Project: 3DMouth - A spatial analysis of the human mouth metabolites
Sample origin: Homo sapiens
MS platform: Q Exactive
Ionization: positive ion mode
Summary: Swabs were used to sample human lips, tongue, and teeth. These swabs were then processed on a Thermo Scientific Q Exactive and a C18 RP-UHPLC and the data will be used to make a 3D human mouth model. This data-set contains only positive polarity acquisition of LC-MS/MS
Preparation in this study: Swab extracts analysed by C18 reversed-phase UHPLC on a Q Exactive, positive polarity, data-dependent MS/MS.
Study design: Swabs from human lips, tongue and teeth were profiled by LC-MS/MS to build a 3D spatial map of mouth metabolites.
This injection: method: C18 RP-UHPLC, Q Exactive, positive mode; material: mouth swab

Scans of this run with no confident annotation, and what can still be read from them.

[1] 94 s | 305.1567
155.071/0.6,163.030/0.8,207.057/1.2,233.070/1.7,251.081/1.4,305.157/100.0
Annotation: Tentative composition C12H26NaO7+. This scan alone may not settle the call.

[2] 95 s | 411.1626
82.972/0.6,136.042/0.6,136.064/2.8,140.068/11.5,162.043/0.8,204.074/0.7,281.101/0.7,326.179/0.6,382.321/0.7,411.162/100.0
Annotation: The ion is C18H28NaO9+. Another ion of the same compound would help confirm this.

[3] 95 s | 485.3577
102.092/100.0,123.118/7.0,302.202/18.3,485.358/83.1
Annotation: [M+H]+ of C26H48N2O6, probably CC1(C)CC(OC(=O)CCC(=O)OC2CC(C)(C)N(CCO)C(C)(C)C2)CC(C)(C)N1CCO. Class: Piperidines.
Chance of each structure for C26H48N2O6 [M+H]+: 0.72 CC1(C)CC(OC(=O)CCC(=O)OC2CC(C)(C)N(CCO)C(C)(C)C2)CC(C)(C)N1CCO | 0.04 CCON1C(C)(C)CC(OC(=O)CCC(=O)OC2CC(C)(C)N(OCC)C(C)(C)C2)CC1(C)C | 0.24 not listed
Peak formulas, by exact mass: 102.092: C5H12NO+ | 123.118: C9H15+ | 485.358: precursor

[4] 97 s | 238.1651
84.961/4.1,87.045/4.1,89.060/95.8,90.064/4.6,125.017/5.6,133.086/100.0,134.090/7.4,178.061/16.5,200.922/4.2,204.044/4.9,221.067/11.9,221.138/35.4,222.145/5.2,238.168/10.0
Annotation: [M+NH4]+ of C10H20O5; best candidate, uncertain: 15-Crown-5, C1COCCOCCOCCOCCO1.
Chance of each structure: 0.59 15-Crown-5, C1COCCOCCOCCOCCO1 as [M+NH4]+ | 0.05 2-[2-[2-[2-(2-aminoethoxy)ethoxy]ethoxy]ethoxy]ethanol, NCCOCCOCCOCCOCCO as [M+H]+ | 0.36 not listed
Peak formulas, by exact mass: 87.045: C4H7O2+ | 89.060: C4H9O2+ | 221.138: C10H21O5+ | 238.168: precursor

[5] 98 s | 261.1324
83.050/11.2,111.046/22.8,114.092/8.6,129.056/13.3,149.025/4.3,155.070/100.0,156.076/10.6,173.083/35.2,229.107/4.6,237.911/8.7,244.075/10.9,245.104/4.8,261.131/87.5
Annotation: Reads as magnesium adduct ion (MgC12H19N3O2+).

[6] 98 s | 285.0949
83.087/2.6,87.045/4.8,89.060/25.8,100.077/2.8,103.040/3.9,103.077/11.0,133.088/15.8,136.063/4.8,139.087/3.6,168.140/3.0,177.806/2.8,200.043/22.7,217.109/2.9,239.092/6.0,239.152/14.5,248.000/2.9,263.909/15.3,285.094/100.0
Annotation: Tentative composition C11H18NaO7+. Another ion of the same compound would help confirm this.

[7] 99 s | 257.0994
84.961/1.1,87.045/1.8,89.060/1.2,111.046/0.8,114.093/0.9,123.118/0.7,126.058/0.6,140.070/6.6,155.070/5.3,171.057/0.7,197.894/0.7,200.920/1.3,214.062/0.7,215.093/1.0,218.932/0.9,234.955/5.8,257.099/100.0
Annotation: The ion is C10H18NaO6+. Another ion of the same compound would help confirm this.

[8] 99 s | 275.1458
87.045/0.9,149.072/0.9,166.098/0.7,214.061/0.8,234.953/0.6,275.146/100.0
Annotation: The ion is C11H24NaO6+. Another ion of the same compound would help confirm this.

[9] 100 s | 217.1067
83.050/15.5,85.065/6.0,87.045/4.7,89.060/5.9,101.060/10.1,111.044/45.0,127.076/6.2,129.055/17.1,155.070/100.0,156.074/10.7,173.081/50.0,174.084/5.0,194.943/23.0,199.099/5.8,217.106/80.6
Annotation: [M+H]+ of C10H16O5; best candidate, uncertain: Lactone G (AA-DEG), O=C1CCCCC(=O)OCCOCCO1.
Chance of each structure for C10H16O5 [M+H]+: 0.63 Lactone G (AA-DEG), O=C1CCCCC(=O)OCCOCCO1 | 0.37 not listed
Peak formulas, by exact mass: 83.050: C5H7O+ | 85.065: C5H9O+ | 87.045: C4H7O2+ | 89.060: C4H9O2+ | 101.060: C5H9O2+ | 111.044: C6H7O2+ | 127.076: C7H11O2+ | 129.055: C6H9O3+ | 217.106: precursor

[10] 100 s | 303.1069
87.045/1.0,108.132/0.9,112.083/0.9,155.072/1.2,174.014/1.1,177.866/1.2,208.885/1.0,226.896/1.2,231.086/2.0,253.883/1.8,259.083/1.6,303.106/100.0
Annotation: Tentative composition C11H20NaO8+. This scan alone may not settle the call.

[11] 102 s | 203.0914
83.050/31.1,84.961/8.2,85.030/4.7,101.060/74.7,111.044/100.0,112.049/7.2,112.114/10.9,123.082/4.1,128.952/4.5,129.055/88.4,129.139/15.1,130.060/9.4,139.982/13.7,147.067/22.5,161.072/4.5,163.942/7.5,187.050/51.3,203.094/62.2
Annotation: By mass alone: 83.050 C5H7O+. No confident formula. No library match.

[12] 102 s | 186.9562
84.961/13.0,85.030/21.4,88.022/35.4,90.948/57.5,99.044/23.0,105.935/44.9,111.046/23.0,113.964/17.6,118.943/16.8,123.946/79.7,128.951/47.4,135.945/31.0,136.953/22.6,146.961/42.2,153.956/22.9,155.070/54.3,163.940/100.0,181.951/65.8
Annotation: Reads as inorganic or metal-containing ion.

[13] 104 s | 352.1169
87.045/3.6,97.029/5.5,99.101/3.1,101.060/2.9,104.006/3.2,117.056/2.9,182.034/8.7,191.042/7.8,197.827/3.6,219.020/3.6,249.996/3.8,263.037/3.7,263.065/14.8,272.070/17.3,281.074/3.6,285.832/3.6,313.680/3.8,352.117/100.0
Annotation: By mass alone: 101.060 C5H9O2+, 97.029 C5H5O2+, 87.045 C4H7O2+. No confident formula. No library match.

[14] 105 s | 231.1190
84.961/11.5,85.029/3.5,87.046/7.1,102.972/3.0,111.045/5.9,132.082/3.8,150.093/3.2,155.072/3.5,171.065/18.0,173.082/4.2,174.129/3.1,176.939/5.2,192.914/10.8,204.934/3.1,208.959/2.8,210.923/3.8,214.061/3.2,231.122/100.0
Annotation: Tentative composition C9H20NaO5+. Another ion of the same compound would help confirm this.

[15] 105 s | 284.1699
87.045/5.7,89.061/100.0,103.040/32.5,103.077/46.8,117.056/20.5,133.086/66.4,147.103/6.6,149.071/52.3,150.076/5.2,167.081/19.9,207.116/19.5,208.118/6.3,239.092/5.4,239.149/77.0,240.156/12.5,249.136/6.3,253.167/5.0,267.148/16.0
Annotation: The ion is C11H26NO7+. This scan alone may not settle the call.
